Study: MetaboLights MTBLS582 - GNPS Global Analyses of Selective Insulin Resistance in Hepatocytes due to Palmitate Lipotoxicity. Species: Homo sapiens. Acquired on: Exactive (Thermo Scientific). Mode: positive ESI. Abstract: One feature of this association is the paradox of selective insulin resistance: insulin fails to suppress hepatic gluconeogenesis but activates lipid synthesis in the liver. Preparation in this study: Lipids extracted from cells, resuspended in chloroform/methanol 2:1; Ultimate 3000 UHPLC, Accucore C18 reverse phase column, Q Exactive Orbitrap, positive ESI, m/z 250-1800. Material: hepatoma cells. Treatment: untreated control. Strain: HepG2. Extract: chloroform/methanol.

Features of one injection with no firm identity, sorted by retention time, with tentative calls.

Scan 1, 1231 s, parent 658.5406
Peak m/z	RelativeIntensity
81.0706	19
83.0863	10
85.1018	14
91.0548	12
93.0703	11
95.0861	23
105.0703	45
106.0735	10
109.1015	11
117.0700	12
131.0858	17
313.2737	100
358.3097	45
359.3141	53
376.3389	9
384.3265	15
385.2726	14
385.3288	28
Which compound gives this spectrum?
Composition C41H72NO5+; not identified further.
Annotated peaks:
  384.3265 C26H42NO+
  131.0858 C10H11+
  117.0700 C9H9+
  109.1015 C8H13+
  105.0703 C8H9+
  95.0861 C7H11+
  93.0703 C7H9+
  91.0548 C7H7+
  85.1018 C6H13+
  83.0863 C6H11+
  81.0706 C6H9+

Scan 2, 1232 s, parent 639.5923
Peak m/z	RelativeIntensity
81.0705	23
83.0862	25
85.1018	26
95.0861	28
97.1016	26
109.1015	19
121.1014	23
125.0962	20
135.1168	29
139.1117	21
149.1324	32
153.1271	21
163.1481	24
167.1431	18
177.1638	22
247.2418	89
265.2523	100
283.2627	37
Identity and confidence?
Ion formula probably C40H79O5+. This ion alone may not settle the call.
Annotated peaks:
  177.1638 C13H21+
  167.1431 C11H19O+
  163.1481 C12H19+
  153.1271 C10H17O+
  149.1324 C11H17+
  139.1117 C9H15O+
  135.1168 C10H15+
  125.0962 C8H13O+
  121.1014 C9H13+
  109.1015 C8H13+
  97.1016 C7H13+
  95.0861 C7H11+
  85.1018 C6H13+
  83.0862 C6H11+
  81.0705 C6H9+

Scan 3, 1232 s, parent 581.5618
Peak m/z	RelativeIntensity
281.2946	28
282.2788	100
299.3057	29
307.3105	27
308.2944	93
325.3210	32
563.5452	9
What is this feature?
C36H73N2O3+; most likely C36H72N2O3 as [M+H]+. No structure assigned.

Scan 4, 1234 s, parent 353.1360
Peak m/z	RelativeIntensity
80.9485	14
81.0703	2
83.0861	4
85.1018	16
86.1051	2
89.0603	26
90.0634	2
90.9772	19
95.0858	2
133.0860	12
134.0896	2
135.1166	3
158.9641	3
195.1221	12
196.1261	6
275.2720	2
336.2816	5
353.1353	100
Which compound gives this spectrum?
Low-mass fragments fit 133.0860 C6H13O3+, 95.0858 C7H11+, 89.0603 C4H9O2+, 85.1018 C6H13+, 83.0861 C6H11+, 81.0703 C6H9+. Possible markers: 133.0860 (polyethylene glycol unit), 89.0603 (polyethylene glycol unit). No confident formula. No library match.

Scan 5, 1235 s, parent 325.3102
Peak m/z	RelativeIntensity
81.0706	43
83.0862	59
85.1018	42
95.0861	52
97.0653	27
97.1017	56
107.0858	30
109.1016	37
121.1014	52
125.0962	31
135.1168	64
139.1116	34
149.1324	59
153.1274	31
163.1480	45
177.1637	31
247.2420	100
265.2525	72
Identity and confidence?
Low-mass fragments fit 125.0962 C8H13O+, 121.1014 C9H13+, 109.1016 C8H13+, 107.0858 C8H11+, 97.1017 C7H13+, 97.0653 C6H9O+, 95.0861 C7H11+, 85.1018 C6H13+, 83.0862 C6H11+, 81.0706 C6H9+. No confident formula. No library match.

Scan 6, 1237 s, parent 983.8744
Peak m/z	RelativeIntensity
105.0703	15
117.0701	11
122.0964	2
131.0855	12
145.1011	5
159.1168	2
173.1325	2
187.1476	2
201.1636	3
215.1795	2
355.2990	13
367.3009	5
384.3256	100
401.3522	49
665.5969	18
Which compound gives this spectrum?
Low-mass fragments fit 117.0701 C9H9+, 105.0703 C8H9+. No confident formula. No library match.

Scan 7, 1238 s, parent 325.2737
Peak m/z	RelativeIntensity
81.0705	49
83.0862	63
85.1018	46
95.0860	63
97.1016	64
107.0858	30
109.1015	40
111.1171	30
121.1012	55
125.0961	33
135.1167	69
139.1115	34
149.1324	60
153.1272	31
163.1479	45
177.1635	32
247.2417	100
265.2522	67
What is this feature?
Low-mass fragments fit 125.0961 C8H13O+, 121.1012 C9H13+, 111.1171 C8H15+, 109.1015 C8H13+, 107.0858 C8H11+, 97.1016 C7H13+, 95.0860 C7H11+, 85.1018 C6H13+, 83.0862 C6H11+, 81.0705 C6H9+. No confident formula. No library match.

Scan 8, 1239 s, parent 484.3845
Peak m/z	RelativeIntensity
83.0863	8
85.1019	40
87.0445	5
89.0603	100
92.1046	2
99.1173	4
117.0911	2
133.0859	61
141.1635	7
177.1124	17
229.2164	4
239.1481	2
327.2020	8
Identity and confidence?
[M+NH4]+ of C24H50O8; a weak lead is CCCCCCCCCCOCCOCCOCCOCCOCCOCCOCCO or something close to it. Likely class: Organooxygen compounds.
Annotated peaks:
  327.2020 C14H31O8+
  229.2164 C14H29O2+
  177.1124 C8H17O4+
  141.1635 C10H21+
  133.0859 C6H13O3+
  89.0603 C4H9O2+
  87.0445 C4H7O2+
  85.1019 C6H13+
  83.0863 C6H11+
Candidates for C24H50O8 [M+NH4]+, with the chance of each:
  CCCCCCCCCCOCCOCCOCCOCCOCCOCCOCCO 54%
  not listed 46%

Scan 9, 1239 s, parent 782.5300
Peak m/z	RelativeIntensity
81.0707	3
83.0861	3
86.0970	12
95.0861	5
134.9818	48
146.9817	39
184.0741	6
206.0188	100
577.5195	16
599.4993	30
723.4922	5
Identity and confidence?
Ion formula probably C41H78NNaO9P+.
Annotated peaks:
  206.0188 C4H10NNaO5P+
  146.9817 C2H5NaO4P+
  134.9818 CH5NaO4P+
  95.0861 C7H11+
  86.0970 C5H12N+

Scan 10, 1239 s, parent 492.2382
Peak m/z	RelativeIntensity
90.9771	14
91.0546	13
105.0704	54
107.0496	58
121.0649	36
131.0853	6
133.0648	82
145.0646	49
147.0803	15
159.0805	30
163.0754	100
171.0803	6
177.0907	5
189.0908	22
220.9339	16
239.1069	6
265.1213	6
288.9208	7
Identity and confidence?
C29H34NO6+; most likely C29H30O6 as [M+NH4]+. No structure assigned.
Annotated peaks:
  239.1069 C16H15O2+
  189.0908 C12H13O2+
  177.0907 C11H13O2+
  171.0803 C12H11O+
  163.0754 C10H11O2+
  159.0805 C11H11O+
  147.0803 C10H11O+
  145.0646 C10H9O+
  133.0648 C9H9O+
  131.0853 C10H11+
  121.0649 C8H9O+
  107.0496 C7H7O+
  105.0704 C8H9+
  91.0546 C7H7+
Candidates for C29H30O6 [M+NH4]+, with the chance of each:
  c1ccc(OCC2CO2)c(Cc2cccc(Cc3ccccc3OCC3CO3)c2OCC2CO2)c1 9%
  CC(c1ccc(OCC2CO2)cc1)(c1ccc(OCC2CO2)cc1)c1ccc(OCC2CO2)cc1 6%
  c1cc(OCC2CO2)ccc1Cc1ccc(Cc2ccc(OCC3CO3)cc2)c(OCC2CO2)c1 4%
  not listed 81%

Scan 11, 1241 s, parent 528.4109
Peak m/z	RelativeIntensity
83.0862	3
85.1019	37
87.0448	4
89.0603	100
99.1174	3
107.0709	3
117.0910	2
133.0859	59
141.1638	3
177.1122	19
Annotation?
[M+NH4]+ of C26H54O9; a weak lead is CCCCCCCCCCOCCOCCOCCOCCOCCOCCOCCOCCO or something close to it.
Annotated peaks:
  177.1122 C8H17O4+
  133.0859 C6H13O3+
  89.0603 C4H9O2+
  85.1019 C6H13+
Candidates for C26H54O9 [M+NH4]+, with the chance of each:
  CCCCCCCCCCOCCOCCOCCOCCOCCOCCOCCOCCO 70%
  not listed 30%

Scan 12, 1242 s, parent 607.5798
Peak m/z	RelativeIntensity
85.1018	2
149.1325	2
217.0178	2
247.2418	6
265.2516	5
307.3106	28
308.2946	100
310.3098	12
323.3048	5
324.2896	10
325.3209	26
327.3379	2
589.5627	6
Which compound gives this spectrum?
C38H75N2O3+; most likely C38H74N2O3 as [M+H]+. No structure assigned.

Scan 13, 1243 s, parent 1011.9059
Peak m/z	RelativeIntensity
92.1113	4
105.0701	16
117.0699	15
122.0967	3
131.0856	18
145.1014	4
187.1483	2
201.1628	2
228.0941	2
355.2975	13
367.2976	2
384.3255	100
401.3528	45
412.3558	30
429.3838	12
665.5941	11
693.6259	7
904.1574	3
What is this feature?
Low-mass fragments fit 131.0856 C10H11+, 117.0699 C9H9+, 105.0701 C8H9+. No confident formula. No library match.

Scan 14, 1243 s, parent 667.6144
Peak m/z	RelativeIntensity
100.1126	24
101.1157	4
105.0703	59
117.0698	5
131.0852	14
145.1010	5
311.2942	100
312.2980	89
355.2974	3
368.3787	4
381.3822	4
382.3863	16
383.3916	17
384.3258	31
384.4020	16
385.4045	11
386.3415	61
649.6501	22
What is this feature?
Low-mass fragments fit 105.0703 C8H9+, 100.1126 C6H14N+. No confident formula. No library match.

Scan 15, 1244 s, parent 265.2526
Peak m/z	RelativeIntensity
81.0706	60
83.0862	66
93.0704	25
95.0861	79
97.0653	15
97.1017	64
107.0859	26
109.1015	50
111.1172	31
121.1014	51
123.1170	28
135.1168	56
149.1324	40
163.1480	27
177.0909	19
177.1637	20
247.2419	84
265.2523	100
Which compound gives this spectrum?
Composition C18H33O+; not identified further.
Annotated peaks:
  265.2523 C18H33O+ precursor
  177.1637 C13H21+
  163.1480 C12H19+
  149.1324 C11H17+
  135.1168 C10H15+
  123.1170 C9H15+
  121.1014 C9H13+
  111.1172 C8H15+
  109.1015 C8H13+
  107.0859 C8H11+
  97.1017 C7H13+
  97.0653 C6H9O+
  95.0861 C7H11+
  93.0704 C7H9+
  83.0862 C6H11+
  81.0706 C6H9+

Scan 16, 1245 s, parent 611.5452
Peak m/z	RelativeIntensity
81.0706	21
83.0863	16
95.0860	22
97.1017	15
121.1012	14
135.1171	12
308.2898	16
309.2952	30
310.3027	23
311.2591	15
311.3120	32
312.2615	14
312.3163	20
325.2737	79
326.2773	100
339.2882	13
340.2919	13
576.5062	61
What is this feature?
Low-mass fragments fit 135.1171 C10H15+, 121.1012 C9H13+, 97.1017 C7H13+, 95.0860 C7H11+, 83.0863 C6H11+, 81.0706 C6H9+. No confident formula. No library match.

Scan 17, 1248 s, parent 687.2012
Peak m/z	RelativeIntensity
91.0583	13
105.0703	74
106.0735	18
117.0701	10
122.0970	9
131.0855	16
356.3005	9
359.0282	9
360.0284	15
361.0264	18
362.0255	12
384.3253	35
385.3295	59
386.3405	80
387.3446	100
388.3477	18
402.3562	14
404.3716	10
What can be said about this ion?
Low-mass fragments fit 122.0970 C8H12N+, 117.0701 C9H9+, 105.0703 C8H9+. No confident formula. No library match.

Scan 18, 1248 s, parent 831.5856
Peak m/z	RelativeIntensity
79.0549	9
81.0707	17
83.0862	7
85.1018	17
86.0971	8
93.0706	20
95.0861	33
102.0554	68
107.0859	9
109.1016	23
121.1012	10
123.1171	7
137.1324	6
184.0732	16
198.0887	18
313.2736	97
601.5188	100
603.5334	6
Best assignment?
Ion formula probably C44H84N2O10P+.
Annotated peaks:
  603.5334 C34H71N2O6+
  601.5188 C34H69N2O6+
  198.0887 C10H14O4+•
  184.0732 C5H15NO4P+
  137.1324 C10H17+
  123.1171 C9H15+
  121.1012 C9H13+
  109.1016 C8H13+
  107.0859 C8H11+
  102.0554 C4H8NO2+
  95.0861 C7H11+
  93.0706 C7H9+
  86.0971 C5H12N+
  85.1018 C6H13+
  83.0862 C6H11+
  81.0707 C6H9+
  79.0549 C6H7+

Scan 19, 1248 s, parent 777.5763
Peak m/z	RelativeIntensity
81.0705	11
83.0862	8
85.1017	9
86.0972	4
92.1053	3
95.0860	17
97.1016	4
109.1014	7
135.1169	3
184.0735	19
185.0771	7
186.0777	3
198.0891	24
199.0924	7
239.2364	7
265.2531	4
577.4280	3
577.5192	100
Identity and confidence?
Low-mass fragments fit 109.1014 C8H13+, 95.0860 C7H11+, 85.1017 C6H13+, 83.0862 C6H11+, 81.0705 C6H9+. No confident formula. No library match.

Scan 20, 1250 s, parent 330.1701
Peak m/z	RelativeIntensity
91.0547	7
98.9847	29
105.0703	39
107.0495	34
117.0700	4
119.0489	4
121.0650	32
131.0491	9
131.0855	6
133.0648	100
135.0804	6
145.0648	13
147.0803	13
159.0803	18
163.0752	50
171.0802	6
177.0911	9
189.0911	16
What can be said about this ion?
[M+NH4]+ of C19H20O4; a weak lead is c1cc(OCC2CO2)ccc1Cc1ccc(OCC2CO2)cc1 or something close to it.
Annotated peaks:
  189.0911 C12H13O2+
  177.0911 C11H13O2+
  171.0802 C12H11O+
  163.0752 C10H11O2+
  159.0803 C11H11O+
  147.0803 C10H11O+
  145.0648 C10H9O+
  135.0804 C9H11O+
  133.0648 C9H9O+
  131.0855 C10H11+
  131.0491 C9H7O+
  121.0650 C8H9O+
  117.0700 C9H9+
  107.0495 C7H7O+
  105.0703 C8H9+
  91.0547 C7H7+
Candidates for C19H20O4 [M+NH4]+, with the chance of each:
  c1cc(OCC2CO2)ccc1Cc1ccc(OCC2CO2)cc1 18%
  c1ccc(OCC2CO2)c(Cc2ccccc2OCC2CO2)c1 12%
  c1ccc(OCC2CO2)c(Cc2ccc(OCC3CO3)cc2)c1 7%
  not listed 63%

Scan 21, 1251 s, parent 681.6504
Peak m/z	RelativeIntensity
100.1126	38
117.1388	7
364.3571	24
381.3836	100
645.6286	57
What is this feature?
Composition C42H85N2O4+; not identified further.

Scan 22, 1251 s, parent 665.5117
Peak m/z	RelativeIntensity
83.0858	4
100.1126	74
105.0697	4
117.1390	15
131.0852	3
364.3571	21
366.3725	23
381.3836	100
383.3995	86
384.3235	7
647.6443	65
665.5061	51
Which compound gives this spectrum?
Low-mass fragments fit 117.1390 C6H17N2+, 100.1126 C6H14N+. No confident formula. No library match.

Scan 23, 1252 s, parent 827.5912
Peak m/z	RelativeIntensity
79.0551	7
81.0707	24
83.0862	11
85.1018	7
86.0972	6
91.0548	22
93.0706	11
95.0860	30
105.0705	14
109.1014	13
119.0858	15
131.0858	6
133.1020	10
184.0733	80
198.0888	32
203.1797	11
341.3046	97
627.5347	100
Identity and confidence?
Low-mass fragments fit 133.1020 C10H13+, 131.0858 C10H11+, 119.0858 C9H11+, 109.1014 C8H13+, 105.0705 C8H9+, 95.0860 C7H11+, 93.0706 C7H9+, 91.0548 C7H7+, 86.0972 C5H12N+, 85.1018 C6H13+, 83.0862 C6H11+, 81.0707 C6H9+, 79.0551 C6H7+. Possible markers: 91.0548 (benzyl or tropylium). No confident formula. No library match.

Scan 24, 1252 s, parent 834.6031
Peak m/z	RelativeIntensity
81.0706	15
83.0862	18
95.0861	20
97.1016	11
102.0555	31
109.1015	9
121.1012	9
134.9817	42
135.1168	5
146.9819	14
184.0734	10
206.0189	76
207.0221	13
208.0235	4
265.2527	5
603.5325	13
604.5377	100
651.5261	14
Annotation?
Low-mass fragments fit 135.1168 C10H15+, 121.1012 C9H13+, 109.1015 C8H13+, 102.0555 C4H8NO2+, 97.1016 C7H13+, 95.0861 C7H11+, 83.0862 C6H11+, 81.0706 C6H9+. No confident formula. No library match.

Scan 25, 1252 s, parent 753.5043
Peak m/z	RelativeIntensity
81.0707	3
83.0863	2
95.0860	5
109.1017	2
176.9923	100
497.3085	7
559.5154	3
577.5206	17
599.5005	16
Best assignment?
Ion formula probably C40H75NaO9P+.
Annotated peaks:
  176.9923 C3H7NaO5P+
  95.0860 C7H11+
